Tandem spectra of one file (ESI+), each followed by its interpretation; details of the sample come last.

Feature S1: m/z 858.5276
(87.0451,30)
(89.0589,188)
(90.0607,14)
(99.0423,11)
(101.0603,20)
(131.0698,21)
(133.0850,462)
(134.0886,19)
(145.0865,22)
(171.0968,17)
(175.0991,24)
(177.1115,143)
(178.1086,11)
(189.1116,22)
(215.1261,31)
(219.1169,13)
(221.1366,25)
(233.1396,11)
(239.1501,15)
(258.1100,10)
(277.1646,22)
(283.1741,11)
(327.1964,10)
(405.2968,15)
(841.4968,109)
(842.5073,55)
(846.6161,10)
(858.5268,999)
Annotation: Mass differences fit NH3 to 841.4968. Fragments with one fitting formula: 89.0589 C4H9O2+. Often a marker: 89.0589 (polyethylene glycol unit); isomers are possible. tR 3.3 min.

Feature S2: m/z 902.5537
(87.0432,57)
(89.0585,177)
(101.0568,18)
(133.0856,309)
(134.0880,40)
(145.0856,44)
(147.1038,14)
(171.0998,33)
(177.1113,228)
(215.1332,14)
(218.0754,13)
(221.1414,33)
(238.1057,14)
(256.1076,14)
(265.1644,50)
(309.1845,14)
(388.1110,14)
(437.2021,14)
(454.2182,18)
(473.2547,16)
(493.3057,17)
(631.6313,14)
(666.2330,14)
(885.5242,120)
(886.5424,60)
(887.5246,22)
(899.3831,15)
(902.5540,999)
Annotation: Mass differences fit NH3 to 885.5242. Fragments with one fitting formula: 89.0585 C4H9O2+, 87.0432 C4H7O2+. Often a marker: 89.0585 (polyethylene glycol unit); isomers are possible. tR 3.4 min.

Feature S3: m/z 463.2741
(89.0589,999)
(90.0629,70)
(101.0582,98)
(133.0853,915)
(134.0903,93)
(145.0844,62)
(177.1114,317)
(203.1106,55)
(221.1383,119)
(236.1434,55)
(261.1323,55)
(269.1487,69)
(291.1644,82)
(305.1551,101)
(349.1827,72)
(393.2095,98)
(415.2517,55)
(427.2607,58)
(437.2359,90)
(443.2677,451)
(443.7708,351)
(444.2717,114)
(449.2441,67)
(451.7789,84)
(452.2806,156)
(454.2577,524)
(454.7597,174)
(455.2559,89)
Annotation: Mass differences fit HF to 443.2677. Fragments with one fitting formula: 89.0589 C4H9O2+. Often a marker: 89.0589 (polyethylene glycol unit); isomers are possible. tR 3.4 min.

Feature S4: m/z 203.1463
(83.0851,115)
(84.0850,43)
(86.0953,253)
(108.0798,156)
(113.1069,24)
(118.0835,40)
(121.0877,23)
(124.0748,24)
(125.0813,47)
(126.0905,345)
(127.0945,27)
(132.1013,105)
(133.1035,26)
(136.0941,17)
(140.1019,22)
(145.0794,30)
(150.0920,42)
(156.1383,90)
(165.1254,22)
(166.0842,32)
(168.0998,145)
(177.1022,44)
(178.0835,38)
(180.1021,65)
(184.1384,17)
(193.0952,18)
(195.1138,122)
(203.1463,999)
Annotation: Fragments with one fitting formula: 83.0851 C6H11+. tR 3.4 min.

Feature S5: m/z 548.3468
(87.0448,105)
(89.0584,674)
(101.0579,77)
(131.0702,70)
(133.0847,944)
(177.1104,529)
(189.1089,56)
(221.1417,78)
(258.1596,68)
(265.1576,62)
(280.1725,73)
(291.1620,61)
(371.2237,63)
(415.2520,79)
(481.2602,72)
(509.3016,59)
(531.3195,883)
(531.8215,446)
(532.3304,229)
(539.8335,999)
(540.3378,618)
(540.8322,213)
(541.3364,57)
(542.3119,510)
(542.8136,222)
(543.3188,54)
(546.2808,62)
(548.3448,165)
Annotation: Mass differences fit NH3 to 531.3195. Fragments with one fitting formula: 131.0702 C6H11O3+. tR 3.6 min.

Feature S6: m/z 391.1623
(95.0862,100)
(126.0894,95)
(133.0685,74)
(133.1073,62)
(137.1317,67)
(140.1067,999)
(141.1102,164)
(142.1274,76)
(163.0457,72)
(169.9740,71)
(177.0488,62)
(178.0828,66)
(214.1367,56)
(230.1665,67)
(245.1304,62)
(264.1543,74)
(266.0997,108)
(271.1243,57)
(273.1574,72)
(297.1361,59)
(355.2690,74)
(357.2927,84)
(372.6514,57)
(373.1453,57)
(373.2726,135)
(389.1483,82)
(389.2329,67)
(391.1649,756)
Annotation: Fragments with one fitting formula: 140.1067 C8H14NO+, 137.1317 C10H17+, 95.0862 C7H11+. tR 3.8 min.

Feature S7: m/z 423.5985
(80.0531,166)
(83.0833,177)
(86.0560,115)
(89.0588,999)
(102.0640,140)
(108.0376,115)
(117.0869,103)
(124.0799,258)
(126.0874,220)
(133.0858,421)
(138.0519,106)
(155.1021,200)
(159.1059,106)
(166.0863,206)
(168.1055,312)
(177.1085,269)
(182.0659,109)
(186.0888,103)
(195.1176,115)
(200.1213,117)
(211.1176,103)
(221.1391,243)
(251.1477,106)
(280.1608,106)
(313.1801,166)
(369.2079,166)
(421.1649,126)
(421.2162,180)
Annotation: Fragments with one fitting formula: 133.0858 C6H13O3+, 89.0588 C4H9O2+. Often a marker: 133.0858 (polyethylene glycol unit), 89.0588 (polyethylene glycol unit); isomers are possible. tR 3.8 min.

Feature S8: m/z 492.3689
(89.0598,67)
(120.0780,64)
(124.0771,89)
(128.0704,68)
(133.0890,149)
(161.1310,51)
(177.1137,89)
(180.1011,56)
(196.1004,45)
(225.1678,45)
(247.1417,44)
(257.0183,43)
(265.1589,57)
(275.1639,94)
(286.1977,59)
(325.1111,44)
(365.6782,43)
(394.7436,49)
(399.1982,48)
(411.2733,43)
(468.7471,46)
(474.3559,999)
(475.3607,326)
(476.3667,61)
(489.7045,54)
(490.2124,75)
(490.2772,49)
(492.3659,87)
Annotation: Tentative composition C29H50NO5+. tR 3.8 min.
Peaks:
- 128.0704: C6H10NO2+
- 133.0890: C9H11N+•
- 161.1310: C12H17+
- 180.1011: C10H14NO2+
- 265.1589: C19H21O+
- 275.1639: C17H23O3+
- 474.3559: C29H48NO4+ (loss of H2O)
- 492.3659: C29H50NO5+ (precursor)

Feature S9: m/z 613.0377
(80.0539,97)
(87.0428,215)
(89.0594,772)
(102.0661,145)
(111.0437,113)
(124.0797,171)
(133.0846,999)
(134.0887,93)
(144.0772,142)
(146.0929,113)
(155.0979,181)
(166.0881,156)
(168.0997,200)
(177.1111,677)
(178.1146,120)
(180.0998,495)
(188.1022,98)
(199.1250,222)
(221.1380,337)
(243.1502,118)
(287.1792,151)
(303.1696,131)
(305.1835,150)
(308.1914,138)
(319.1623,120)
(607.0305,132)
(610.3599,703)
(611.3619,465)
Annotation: Fragments with one fitting formula: 89.0594 C4H9O2+, 87.0428 C4H7O2+. Often a marker: 89.0594 (polyethylene glycol unit); isomers are possible. tR 4.1 min.

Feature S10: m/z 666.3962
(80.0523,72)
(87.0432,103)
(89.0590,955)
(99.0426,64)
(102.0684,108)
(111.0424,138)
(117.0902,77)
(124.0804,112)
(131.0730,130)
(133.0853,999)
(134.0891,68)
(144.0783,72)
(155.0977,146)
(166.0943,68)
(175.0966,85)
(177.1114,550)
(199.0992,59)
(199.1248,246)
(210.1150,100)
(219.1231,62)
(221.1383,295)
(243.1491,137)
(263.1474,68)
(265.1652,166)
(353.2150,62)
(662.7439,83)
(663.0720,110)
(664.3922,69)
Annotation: Fragments with one fitting formula: 89.0590 C4H9O2+, 87.0432 C4H7O2+. Often a marker: 89.0590 (polyethylene glycol unit); isomers are possible. tR 4.1 min.

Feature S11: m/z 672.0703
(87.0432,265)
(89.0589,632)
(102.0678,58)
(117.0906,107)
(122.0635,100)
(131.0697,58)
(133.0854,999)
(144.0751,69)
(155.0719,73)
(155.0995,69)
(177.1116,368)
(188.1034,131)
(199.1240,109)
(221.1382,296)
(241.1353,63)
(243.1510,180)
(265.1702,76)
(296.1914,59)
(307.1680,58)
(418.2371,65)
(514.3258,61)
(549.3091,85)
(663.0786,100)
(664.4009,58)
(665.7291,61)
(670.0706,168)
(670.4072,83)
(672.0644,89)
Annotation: Fragments with one fitting formula: 89.0589 C4H9O2+, 87.0432 C4H7O2+. Often a marker: 89.0589 (polyethylene glycol unit); isomers are possible. tR 4.1 min.

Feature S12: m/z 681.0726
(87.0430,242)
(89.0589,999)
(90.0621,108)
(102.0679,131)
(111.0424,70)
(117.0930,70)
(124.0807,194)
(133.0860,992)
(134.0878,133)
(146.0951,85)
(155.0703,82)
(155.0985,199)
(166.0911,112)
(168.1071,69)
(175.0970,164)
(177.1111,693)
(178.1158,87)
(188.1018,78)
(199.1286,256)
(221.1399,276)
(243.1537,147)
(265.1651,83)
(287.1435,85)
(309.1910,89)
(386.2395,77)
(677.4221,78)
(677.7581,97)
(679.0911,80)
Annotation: Fragments with one fitting formula: 155.0703 C8H11O3+, 146.0951 C10H12N+, 133.0860 C6H13O3+, 89.0589 C4H9O2+, 87.0430 C4H7O2+. Often a marker: 133.0860 (polyethylene glycol unit), 89.0589 (polyethylene glycol unit); isomers are possible. tR 4.2 min.

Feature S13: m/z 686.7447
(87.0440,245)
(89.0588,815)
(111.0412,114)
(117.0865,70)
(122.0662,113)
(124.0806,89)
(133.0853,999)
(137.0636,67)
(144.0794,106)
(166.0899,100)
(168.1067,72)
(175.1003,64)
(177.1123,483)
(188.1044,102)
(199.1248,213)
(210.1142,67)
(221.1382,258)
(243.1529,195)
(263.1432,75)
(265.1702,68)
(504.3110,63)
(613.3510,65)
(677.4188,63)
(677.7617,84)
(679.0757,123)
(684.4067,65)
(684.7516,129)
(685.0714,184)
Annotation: Fragments with one fitting formula: 89.0588 C4H9O2+, 87.0440 C4H7O2+. Often a marker: 89.0588 (polyethylene glycol unit); isomers are possible. tR 4.2 min.

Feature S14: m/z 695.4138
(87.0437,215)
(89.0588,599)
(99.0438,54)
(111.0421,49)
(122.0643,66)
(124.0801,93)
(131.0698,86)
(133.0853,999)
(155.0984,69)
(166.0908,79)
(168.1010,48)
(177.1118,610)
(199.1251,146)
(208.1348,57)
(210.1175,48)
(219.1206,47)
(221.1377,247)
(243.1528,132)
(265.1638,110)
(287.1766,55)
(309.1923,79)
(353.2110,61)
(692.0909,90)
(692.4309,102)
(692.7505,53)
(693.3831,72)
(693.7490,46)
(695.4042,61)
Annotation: Fragments with one fitting formula: 89.0588 C4H9O2+, 87.0437 C4H7O2+. Often a marker: 89.0588 (polyethylene glycol unit); isomers are possible. tR 4.2 min.

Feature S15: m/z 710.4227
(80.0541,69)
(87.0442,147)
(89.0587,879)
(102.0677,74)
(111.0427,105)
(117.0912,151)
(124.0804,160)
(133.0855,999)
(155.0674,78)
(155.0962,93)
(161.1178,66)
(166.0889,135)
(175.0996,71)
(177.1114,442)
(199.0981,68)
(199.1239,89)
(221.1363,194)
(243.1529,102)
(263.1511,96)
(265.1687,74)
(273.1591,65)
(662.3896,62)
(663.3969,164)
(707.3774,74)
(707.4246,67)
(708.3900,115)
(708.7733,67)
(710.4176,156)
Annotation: Fragments with one fitting formula: 117.0912 C6H13O2+, 89.0587 C4H9O2+, 87.0442 C4H7O2+. Often a marker: 89.0587 (polyethylene glycol unit); isomers are possible. tR 4.2 min.

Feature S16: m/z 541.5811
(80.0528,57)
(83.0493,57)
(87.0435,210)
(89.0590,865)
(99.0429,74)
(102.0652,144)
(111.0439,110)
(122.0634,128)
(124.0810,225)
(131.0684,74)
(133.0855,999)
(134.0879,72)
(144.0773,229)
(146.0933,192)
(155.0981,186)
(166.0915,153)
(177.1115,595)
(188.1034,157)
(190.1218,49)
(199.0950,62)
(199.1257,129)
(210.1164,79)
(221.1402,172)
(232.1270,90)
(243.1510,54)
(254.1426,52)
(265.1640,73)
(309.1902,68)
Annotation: Fragments with one fitting formula: 111.0439 C6H7O2+, 102.0652 C3H8N3O+, 89.0590 C4H9O2+, 87.0435 C4H7O2+, 83.0493 C5H7O+. Often a marker: 89.0590 (polyethylene glycol unit); isomers are possible. tR 4.2 min.

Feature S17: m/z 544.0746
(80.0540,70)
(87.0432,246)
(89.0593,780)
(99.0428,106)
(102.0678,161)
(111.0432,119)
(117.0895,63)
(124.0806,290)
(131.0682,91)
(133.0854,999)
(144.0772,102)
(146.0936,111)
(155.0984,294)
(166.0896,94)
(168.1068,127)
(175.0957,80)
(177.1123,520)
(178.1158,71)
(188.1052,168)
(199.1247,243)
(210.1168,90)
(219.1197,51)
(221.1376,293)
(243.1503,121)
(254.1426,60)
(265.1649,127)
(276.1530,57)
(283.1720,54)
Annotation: Fragments with one fitting formula: 89.0593 C4H9O2+, 87.0432 C4H7O2+. Often a marker: 89.0593 (polyethylene glycol unit); isomers are possible. tR 4.2 min.

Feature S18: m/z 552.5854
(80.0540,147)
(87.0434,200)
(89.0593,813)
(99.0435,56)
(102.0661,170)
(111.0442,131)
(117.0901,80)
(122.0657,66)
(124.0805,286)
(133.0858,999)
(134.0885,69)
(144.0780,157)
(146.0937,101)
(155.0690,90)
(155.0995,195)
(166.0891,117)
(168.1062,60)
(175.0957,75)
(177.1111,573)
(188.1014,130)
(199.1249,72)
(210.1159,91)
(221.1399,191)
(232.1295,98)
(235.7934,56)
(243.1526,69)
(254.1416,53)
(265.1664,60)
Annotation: Fragments with one fitting formula: 133.0858 C6H13O3+, 111.0442 C6H7O2+, 89.0593 C4H9O2+, 87.0434 C4H7O2+. Often a marker: 133.0858 (polyethylene glycol unit), 89.0593 (polyethylene glycol unit); isomers are possible. tR 4.2 min.

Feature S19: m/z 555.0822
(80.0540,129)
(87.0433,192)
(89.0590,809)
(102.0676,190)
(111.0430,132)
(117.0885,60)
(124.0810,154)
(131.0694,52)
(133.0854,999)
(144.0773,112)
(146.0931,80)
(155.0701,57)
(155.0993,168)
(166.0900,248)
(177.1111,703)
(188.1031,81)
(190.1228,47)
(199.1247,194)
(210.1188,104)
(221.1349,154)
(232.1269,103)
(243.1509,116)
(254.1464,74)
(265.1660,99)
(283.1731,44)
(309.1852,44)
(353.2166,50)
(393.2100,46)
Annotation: Fragments with one fitting formula: 155.0701 C8H11O3+, 89.0590 C4H9O2+, 87.0433 C4H7O2+. Often a marker: 89.0590 (polyethylene glycol unit); isomers are possible. tR 4.2 min.

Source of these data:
Sample origin: Homo sapiens
Acquired on: maXis
Study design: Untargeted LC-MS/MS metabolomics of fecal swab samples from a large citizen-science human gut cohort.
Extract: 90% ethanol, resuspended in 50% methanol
Clinical group: unhealthy (not otherwise specified)
Material: feces
Data set: AmericanGut3K dataset
Tags: Fecal
Repository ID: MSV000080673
